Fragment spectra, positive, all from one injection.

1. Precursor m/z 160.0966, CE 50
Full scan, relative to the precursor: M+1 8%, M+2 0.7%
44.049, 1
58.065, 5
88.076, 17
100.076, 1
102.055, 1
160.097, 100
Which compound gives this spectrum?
Likely Betonicine, C[N+]1(C)CC(O)CC1C(=O)[O-] (C7H13NO3, [M+H]+). Retention time: 413 s.
Structure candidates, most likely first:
- Betonicine, C[N+]1(C)CC(O)CC1C(=O)[O-] as [M+H]+: 86%
- 4-methyl-1,4-oxazepane-6-carboxylic acid, CN1CCOCC(C(=O)O)C1 as [M+H]+: 5%
- 4-hydroxy-1,1-dimethyl-3-pyrrolidin-1-iumcarboxylic acid, C[N+]1(C)CC(O)C(C(=O)O)C1 as [M]+: 4%
- none of these: 5%

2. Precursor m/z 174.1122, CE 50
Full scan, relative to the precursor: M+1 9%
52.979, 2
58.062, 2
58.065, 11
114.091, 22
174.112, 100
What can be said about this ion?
Mass differences fit C2H4O2 to 114.091. Likely formula C8H15NO3 ([M+H]+, ion C8H16NO3+). Retention time: 413 s.
Structure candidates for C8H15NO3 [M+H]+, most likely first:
- 6-Acetamidohexanoic acid, CC(=O)NCCCCCC(=O)O: 37%
- none of these: 63%

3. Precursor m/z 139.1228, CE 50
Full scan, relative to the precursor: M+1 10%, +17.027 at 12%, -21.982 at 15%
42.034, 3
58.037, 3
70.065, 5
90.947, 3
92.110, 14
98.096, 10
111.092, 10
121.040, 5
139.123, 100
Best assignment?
Mass differences fit C2H4 to 111.092. The ion is C8H15N2+. Retention time: 414 s.

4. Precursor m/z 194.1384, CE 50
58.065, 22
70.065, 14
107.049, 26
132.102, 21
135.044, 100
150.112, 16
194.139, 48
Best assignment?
The ion is C8H20NO4+. The spectrum may be mixed. Retention time: 414 s.

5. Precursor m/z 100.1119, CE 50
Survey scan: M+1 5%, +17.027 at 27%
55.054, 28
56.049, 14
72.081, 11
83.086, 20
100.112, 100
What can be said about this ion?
Mass differences fit NH3 to 83.086, C2H4 to 72.081, C2H7N to 55.054. [M+H]+ of C6H13N; best candidate, uncertain: Cyclohexylamine, NC1CCCCC1. Retention time: 414 s.
Structure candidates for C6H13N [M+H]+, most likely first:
- Cyclohexylamine, NC1CCCCC1: 59%
- none of these: 41%

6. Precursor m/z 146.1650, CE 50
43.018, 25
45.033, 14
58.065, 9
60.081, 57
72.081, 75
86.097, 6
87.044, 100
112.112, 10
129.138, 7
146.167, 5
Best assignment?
The ion is C7H20N3+. The spectrum may be mixed. Retention time: 414 s.

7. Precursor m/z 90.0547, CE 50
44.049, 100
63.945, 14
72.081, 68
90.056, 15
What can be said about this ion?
Mass differences fit CH2O2 to 44.049. Likely formula C3H7NO2 ([M+H]+, ion C3H8NO2+). Retention time: 414 s.
Structure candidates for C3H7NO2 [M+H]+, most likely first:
- Sarcosine, CNCC(=O)O: 14%
- none of these: 86%

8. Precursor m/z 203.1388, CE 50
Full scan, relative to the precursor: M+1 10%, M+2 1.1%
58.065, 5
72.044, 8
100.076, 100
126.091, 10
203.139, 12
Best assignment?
[M+H]+ of C9H18N2O3; best candidate, uncertain: N-Acetylisoputreanine, CC(=O)NCCCNCCCC(=O)O. Retention time: 414 s.
Structure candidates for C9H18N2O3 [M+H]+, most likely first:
- N-Acetylisoputreanine, CC(=O)NCCCNCCCC(=O)O: 68%
- none of these: 32%

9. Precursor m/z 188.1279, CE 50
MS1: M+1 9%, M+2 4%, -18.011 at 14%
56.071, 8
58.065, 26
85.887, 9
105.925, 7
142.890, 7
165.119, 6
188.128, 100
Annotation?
Tentative composition C9H18NO3+. Retention time: 414 s.

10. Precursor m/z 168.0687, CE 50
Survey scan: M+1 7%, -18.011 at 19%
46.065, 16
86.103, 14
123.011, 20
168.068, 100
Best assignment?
Mass differences fit C2H7N to 123.011. Tentative composition C5H14NO3S+. Retention time: 414 s.

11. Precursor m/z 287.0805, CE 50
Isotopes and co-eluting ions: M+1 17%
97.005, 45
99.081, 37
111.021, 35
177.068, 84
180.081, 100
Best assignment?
Tentative composition C9H21O6P2+. Retention time: 415 s.
Structure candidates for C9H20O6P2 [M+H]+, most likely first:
- CCC1(COP(C)(=O)OC)COP(C)(=O)OC1: 37%
- none of these: 63%

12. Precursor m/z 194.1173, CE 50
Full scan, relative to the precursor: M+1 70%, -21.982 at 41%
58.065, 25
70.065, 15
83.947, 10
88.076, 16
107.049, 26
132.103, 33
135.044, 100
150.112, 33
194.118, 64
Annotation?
Mass differences fit C3H9N to 135.044. Small ions: 107.049 C7H7O+, 88.076 C4H10NO+, 70.065 C4H8N+, 58.065 C3H8N+. No formula scored well. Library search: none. Retention time: 415 s.

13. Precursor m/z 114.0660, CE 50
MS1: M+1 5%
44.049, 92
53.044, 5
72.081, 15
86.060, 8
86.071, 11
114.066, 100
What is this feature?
Mass differences fit CO to 86.071. Likely Creatinine, CN1CC(=O)NC1=N (C4H7N3O, [M+H]+). Likely class: Carboxylic acids and derivatives. Retention time: 415 s.
Structure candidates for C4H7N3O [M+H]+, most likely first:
- Creatinine, CN1CC(=O)NC1=N: 87%
- none of these: 13%

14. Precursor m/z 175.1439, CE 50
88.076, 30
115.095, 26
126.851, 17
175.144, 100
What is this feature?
The ion is C8H19N2O2+. The spectrum may be mixed. Retention time: 415 s.

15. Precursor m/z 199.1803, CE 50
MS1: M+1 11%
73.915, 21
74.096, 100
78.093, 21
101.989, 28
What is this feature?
Likely formula C11H22N2O ([M+H]+, ion C11H23N2O+). Retention time: 416 s.
Structure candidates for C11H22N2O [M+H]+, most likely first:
- 1-butyl-3-cyclohexylurea, CCCCNC(=O)NC1CCCCC1: 13%
- none of these: 87%

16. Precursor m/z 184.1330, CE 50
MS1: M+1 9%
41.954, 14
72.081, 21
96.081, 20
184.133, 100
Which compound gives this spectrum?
Likely formula C10H17NO2 ([M+H]+, ion C10H18NO2+). Retention time: 416 s.
Structure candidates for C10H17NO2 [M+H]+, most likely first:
- 2-(3,4-dihydro-2H-pyran-2-yl)-5,5-dimethyl-1,3-oxazolidine, CC1(C)CNC(C2CCC=CO2)O1: 13%
- none of these: 87%

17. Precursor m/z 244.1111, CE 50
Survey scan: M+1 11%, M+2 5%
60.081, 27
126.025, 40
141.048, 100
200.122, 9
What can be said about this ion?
Likely S-methyl-ergothioneine, CSc1ncc(CC(C(=O)[O-])[N+](C)(C)C)[nH]1 (C10H17N3O2S, [M+H]+). Likely class: Carboxylic acids and derivatives. Retention time: 416 s.
Structure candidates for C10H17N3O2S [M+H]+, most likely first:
- S-methyl-ergothioneine, CSc1ncc(CC(C(=O)[O-])[N+](C)(C)C)[nH]1: 81%
- none of these: 19%

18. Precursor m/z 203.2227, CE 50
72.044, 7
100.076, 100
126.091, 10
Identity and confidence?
Tentative composition C10H27N4+. The spectrum may be mixed. Retention time: 416 s.

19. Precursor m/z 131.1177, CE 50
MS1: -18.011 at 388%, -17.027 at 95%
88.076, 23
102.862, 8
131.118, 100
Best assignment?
Likely formula C6H14N2O ([M+H]+, ion C6H15N2O+). A better scan would help confirm this. Retention time: 417 s.

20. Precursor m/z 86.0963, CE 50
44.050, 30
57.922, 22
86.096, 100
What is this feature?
Mass differences fit C3H6 to 44.050. Likely formula C5H11N ([M+H]+, ion C5H12N+). A better scan would help confirm this. Retention time: 417 s.
Structure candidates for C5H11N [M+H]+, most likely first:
- Piperidine, C1CCNCC1: 31%
- none of these: 69%

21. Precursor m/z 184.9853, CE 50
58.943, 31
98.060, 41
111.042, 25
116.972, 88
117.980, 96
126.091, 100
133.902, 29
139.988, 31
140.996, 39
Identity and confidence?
Likely inorganic or metal-containing ion. A better scan would help confirm this. Retention time: 417 s.

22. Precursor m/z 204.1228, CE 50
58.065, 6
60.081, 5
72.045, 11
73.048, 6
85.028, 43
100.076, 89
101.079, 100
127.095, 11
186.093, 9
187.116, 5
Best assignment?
The ion is C9H18NO4+. The spectrum may be mixed. Retention time: 417 s.

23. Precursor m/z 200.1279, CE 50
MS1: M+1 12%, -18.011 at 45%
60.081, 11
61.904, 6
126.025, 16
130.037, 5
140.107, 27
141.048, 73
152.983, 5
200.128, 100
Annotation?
Mass differences fit C2H4O2 to 140.107. The ion is C10H18NO3+. A better scan would help confirm this. Retention time: 417 s.

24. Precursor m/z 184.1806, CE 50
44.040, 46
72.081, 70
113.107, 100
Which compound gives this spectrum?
Likely formula C10H21N3 ([M+H]+, ion C10H22N3+). The spectrum may be mixed. Retention time: 417 s.

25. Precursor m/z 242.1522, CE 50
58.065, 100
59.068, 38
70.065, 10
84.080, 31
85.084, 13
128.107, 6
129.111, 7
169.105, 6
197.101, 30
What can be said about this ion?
Small ions: 84.080 C5H10N+, 70.065 C4H8N+, 58.065 C3H8N+. No formula scored well. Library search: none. The spectrum may be mixed. Retention time: 417 s.

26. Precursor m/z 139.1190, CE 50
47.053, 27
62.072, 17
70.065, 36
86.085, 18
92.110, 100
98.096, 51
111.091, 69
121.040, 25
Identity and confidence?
No formula scored well. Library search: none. The spectrum may be mixed. Retention time: 418 s.

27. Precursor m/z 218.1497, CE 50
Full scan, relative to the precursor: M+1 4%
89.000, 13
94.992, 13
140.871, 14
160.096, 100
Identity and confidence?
Tentative composition C9H20N3O3+. A better scan would help confirm this. Retention time: 418 s.

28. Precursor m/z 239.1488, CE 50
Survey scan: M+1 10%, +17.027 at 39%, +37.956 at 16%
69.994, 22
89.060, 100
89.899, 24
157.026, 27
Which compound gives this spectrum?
Tentative composition C10H23O6+. Retention time: 418 s.
Structure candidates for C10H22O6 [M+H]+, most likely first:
- pentaethylene glycol, OCCOCCOCCOCCOCCO: 48%
- none of these: 52%

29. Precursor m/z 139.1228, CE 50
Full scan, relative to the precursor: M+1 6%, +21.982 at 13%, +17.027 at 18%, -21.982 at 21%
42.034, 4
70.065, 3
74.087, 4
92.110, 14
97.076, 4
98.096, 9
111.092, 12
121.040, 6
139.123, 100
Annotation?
Mass differences fit C2H4 to 111.092, C3H6 to 97.076. The ion is C8H15N2+. Retention time: 418 s.

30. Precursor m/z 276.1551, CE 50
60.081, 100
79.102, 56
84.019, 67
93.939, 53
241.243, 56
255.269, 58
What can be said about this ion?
Tentative composition C11H22N3O5+. A better scan would help confirm this. Much of the strong signal is not assigned to this ion. Retention time: 418 s.

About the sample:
Organism: Homo sapiens (uninfected)
MS platform: Thermo Orbitrap Exploris 240
Dose: 41 µM
Health: uninfected
Time: 12 h
Material: red blood cells
This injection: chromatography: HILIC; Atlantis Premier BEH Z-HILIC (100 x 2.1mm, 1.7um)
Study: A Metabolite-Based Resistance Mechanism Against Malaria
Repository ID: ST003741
